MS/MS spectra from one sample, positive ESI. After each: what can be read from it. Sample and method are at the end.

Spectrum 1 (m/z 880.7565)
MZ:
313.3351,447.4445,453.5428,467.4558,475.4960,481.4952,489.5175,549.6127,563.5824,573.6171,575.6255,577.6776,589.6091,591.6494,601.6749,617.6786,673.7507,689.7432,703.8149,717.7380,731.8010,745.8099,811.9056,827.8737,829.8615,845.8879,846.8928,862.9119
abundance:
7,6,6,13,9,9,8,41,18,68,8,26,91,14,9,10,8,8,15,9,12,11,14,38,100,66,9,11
Best ion formula, uncertain: C53H102NO8+. A better scan would help confirm this. Much of the strong signal is not assigned to this ion. RT 3928 s.

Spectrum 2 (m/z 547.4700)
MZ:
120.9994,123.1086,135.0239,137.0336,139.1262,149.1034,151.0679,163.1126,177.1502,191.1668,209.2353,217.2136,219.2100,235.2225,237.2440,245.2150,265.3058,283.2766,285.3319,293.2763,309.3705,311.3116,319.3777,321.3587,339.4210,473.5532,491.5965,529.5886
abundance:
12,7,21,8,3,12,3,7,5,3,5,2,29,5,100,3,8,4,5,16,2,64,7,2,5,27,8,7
The ion is C35H63O4+. A better scan would help confirm this. Much of the strong signal is not assigned to this ion. RT 3930 s.

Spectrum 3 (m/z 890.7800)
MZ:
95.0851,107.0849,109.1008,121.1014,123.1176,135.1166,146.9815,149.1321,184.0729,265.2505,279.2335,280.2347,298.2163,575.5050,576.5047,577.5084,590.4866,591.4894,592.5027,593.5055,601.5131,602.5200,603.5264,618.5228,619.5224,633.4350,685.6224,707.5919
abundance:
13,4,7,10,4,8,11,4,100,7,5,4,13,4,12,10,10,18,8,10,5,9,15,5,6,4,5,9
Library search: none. Formula: undetermined. Small ions: 135.1166 C10H15+, 121.1014 C9H13+, 109.1008 C8H13+, 95.0851 C7H11+. RT 3932 s.

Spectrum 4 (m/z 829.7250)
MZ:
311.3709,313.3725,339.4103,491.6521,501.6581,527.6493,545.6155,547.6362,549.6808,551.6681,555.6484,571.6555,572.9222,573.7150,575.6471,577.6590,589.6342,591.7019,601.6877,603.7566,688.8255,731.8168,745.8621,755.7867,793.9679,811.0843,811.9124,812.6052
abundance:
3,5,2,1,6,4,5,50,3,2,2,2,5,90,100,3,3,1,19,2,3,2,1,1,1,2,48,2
Best ion formula, uncertain: C53H97O6+. RT 3938 s.

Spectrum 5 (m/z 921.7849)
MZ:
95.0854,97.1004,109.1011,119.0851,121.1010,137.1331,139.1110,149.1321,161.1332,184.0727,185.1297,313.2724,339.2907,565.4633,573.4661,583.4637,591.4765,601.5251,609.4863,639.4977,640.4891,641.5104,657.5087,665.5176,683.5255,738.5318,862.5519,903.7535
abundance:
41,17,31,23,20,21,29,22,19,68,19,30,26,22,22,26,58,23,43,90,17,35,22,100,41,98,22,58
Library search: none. Formula: undetermined. Small ions: 149.1321 C11H17+, 137.1331 C10H17+, 121.1010 C9H13+, 119.0851 C9H11+, 109.1011 C8H13+, 97.1004 C7H13+, 95.0854 C7H11+. RT 3940 s.

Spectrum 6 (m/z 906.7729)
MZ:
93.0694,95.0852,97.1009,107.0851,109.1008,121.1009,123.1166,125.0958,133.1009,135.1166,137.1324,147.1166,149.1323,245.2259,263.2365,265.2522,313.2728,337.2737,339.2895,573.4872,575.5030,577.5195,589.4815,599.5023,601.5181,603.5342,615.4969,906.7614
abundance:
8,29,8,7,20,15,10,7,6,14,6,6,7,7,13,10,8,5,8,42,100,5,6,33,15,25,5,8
Best ion formula, uncertain: C55H104NO8+. RT 3941 s.
Assigned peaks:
  93.0694 C7H9+
  95.0852 C7H11+
  97.1009 C7H13+
  107.0851 C8H11+
  109.1008 C8H13+
  121.1009 C9H13+
  123.1166 C9H15+
  125.0958 C8H13O+
  133.1009 C10H13+
  135.1166 C10H15+
  137.1324 C10H17+
  147.1166 C11H15+
  149.1323 C11H17+
  245.2259 C18H29+
  263.2365 C18H31O+
  265.2522 C18H33O+
  313.2728 C19H37O3+
  337.2737 C21H37O3+
  339.2895 C21H39O3+
  573.4872 C37H65O4+
  575.5030 C37H67O4+
  577.5195 C37H69O4+
  589.4815 C37H65O5+
  601.5181 C39H69O4+
  603.5342 C39H71O4+

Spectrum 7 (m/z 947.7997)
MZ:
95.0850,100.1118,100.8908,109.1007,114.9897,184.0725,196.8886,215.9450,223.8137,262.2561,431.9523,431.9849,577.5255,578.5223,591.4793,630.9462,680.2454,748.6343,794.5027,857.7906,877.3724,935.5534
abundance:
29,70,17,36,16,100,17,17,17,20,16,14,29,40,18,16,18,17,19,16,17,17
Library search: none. Formula: undetermined. Small ions: 109.1007 C8H13+, 100.1118 C6H14N+, 95.0850 C7H11+. RT 3942 s.

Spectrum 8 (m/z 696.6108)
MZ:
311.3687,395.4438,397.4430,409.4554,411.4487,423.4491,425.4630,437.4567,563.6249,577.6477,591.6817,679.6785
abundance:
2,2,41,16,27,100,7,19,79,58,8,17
The ion is C42H82NO6+. A better scan would help confirm this. RT 3943 s.

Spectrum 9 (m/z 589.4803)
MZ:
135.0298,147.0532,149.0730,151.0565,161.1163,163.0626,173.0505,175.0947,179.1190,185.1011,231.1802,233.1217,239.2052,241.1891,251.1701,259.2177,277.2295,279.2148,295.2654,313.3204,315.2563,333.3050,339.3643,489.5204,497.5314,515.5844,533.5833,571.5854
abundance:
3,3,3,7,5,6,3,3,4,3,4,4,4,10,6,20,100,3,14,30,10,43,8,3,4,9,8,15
The ion is C37H65O5+. A better scan would help confirm this. Much of the strong signal is not assigned to this ion. RT 3944 s.

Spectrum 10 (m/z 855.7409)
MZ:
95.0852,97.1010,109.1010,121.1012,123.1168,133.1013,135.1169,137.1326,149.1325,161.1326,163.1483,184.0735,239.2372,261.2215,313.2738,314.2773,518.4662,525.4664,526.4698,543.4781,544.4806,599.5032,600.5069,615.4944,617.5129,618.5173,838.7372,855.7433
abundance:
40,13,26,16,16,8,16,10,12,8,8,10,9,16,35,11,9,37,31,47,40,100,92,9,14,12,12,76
Likely formula C55H98O6 ([M+H]+, ion C55H99O6+). RT 3944 s.
Assigned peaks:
  95.0852 C7H11+
  97.1010 C7H13+
  109.1010 C8H13+
  121.1012 C9H13+
  123.1168 C9H15+
  133.1013 C10H13+
  135.1169 C10H15+
  137.1326 C10H17+
  149.1325 C11H17+
  161.1326 C12H17+
  163.1483 C12H19+
  239.2372 C16H31O+
  261.2215 C18H29O+
  313.2738 C19H37O3+
  525.4664 C36H61O2+
  543.4781 C36H63O3+
  599.5032 C39H67O4+
  615.4944 C39H67O5+
  617.5129 C39H69O5+
  838.7372 C55H98O5+•
  855.7433 C55H99O6+ precursor

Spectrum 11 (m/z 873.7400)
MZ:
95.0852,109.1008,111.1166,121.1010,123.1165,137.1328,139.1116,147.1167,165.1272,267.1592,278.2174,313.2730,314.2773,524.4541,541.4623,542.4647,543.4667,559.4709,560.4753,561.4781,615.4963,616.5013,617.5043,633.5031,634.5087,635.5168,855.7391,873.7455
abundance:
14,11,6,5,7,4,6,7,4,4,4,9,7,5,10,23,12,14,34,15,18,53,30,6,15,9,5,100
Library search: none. Formula: undetermined. Small ions: 147.1167 C11H15+, 137.1328 C10H17+, 123.1165 C9H15+, 121.1010 C9H13+, 111.1166 C8H15+, 109.1008 C8H13+, 95.0852 C7H11+. RT 3952 s.

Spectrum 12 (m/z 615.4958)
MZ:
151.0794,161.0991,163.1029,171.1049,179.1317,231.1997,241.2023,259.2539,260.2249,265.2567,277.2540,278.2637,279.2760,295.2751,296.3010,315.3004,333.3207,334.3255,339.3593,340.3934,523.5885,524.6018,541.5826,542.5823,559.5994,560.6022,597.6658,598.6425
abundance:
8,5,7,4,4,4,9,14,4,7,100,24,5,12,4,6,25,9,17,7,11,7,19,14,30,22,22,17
Best ion formula, uncertain: C39H67O5+. A better scan would help confirm this. Much of the strong signal is not assigned to this ion. RT 3957 s.

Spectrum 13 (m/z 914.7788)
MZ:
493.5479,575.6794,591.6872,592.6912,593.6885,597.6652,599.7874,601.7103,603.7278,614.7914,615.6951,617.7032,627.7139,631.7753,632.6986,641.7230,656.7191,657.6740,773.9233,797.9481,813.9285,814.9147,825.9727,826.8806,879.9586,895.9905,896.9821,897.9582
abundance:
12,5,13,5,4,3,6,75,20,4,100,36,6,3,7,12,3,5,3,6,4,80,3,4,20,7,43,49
Best ion formula, uncertain: C57H104NO7+. This ion alone may not settle the call. RT 3958 s.

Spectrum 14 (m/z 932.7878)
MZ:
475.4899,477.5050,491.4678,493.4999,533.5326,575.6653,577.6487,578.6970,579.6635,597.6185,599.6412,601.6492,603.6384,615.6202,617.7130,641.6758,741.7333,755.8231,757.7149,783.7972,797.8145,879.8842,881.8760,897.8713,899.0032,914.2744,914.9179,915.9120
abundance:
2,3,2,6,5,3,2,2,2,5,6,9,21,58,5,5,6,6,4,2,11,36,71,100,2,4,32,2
The ion is C57H106NO8+. A better scan would help confirm this. Much of the strong signal is not assigned to this ion. RT 3960 s.

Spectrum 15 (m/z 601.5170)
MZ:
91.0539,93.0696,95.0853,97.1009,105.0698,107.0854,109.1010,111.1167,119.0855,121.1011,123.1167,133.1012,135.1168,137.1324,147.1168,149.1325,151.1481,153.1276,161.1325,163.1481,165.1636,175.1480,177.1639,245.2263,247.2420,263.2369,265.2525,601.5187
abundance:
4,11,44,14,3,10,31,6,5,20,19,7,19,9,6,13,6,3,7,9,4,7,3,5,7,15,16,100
Likely formula C39H70O5 ([M+H-H2O]+, ion C39H69O4+). RT 3962 s.
Assigned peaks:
  91.0539 C7H7+
  93.0696 C7H9+
  95.0853 C7H11+
  97.1009 C7H13+
  105.0698 C8H9+
  107.0854 C8H11+
  109.1010 C8H13+
  111.1167 C8H15+
  119.0855 C9H11+
  121.1011 C9H13+
  123.1167 C9H15+
  133.1012 C10H13+
  135.1168 C10H15+
  137.1324 C10H17+
  147.1168 C11H15+
  149.1325 C11H17+
  151.1481 C11H19+
  153.1276 C10H17O+
  161.1325 C12H17+
  163.1481 C12H19+
  165.1636 C12H21+
  175.1480 C13H19+
  177.1639 C13H21+
  245.2263 C18H29+
  247.2420 C18H31+
  263.2369 C18H31O+
  265.2525 C18H33O+
  601.5187 C39H69O4+ precursor

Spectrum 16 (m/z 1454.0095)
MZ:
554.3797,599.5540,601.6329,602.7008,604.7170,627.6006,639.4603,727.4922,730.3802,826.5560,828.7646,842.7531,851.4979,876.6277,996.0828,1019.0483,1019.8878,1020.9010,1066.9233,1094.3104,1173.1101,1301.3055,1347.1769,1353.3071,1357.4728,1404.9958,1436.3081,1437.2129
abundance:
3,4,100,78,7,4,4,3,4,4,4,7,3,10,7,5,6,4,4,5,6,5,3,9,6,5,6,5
Best ion formula, uncertain: C81H147O17P2+. This ion alone may not settle the call. Much of the strong signal is not assigned to this ion. RT 3964 s.

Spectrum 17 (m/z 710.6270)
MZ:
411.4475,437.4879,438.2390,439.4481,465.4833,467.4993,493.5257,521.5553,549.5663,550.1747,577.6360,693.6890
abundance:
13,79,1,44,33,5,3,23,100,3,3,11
The ion is C43H84NO6+. A better scan would help confirm this. RT 3968 s.

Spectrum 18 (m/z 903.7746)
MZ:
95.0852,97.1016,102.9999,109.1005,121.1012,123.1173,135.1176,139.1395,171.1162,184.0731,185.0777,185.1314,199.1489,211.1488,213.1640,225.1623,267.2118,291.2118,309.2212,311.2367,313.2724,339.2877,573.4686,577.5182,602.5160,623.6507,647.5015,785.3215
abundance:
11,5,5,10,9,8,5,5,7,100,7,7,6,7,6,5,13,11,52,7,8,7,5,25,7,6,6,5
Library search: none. Formula: undetermined. Small ions: 171.1162 C13H15+, 135.1176 C10H15+, 123.1173 C9H15+, 121.1012 C9H13+, 109.1005 C8H13+, 95.0852 C7H11+. RT 3969 s.

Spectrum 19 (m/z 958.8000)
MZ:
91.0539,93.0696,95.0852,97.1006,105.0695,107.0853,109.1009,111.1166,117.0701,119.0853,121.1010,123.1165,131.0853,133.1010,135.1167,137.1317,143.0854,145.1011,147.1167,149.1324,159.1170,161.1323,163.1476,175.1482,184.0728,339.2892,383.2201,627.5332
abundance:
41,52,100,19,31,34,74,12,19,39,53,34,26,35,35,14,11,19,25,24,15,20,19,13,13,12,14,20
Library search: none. Formula: undetermined. Small ions: 163.1476 C12H19+, 161.1323 C12H17+, 159.1170 C12H15+, 149.1324 C11H17+, 147.1167 C11H15+, 145.1011 C11H13+, 143.0854 C11H11+, 137.1317 C10H17+, 135.1167 C10H15+, 133.1010 C10H13+, 131.0853 C10H11+, 123.1165 C9H15+, 121.1010 C9H13+, 119.0853 C9H11+, 117.0701 C9H9+, 111.1166 C8H15+, 109.1009 C8H13+, 107.0853 C8H11+, 105.0695 C8H9+, 97.1006 C7H13+, 95.0852 C7H11+, 93.0696 C7H9+, 91.0539 C7H7+. RT 3969 s.

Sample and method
Species: Papio anubis
Mass spectrometer: LTQ Orbitrap Velos (Thermo Scientific)
Material: fetal cardiac tissue
Project: MetaboLights MTBLS426 - GNPS Sexual dimorphism in the fetal cardiac response to maternal nutrient restriction.
